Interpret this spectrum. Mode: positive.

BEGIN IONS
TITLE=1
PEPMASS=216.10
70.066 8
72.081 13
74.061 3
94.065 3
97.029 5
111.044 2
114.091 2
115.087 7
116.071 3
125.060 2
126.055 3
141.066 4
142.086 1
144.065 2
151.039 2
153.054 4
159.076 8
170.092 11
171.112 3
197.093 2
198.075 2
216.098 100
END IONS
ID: Small ions: 116.071 C5H10NO2+, 115.087 C5H11N2O+, 114.091 C6H12NO+, 111.044 C6H7O2+, 97.029 C5H5O2+, 94.065 C6H8N+, 74.061 C3H8NO+, 72.081 C4H10N+, 70.066 C4H8N+. Possible markers: 70.066 (proline immonium). Formula: undetermined. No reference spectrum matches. Eluted at 238 s.

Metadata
Source: Nostoc punctiforme
MS platform: Q Exactive
Preparation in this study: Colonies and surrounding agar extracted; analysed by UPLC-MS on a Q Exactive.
Run details: genotype: wild type; extract: colony and surrounding agar; medium: BG110 agar (no nitrogen); strain: ATCC 29133 (PCC 73102)
Study: Nostoc punctiforme ATCC 29133
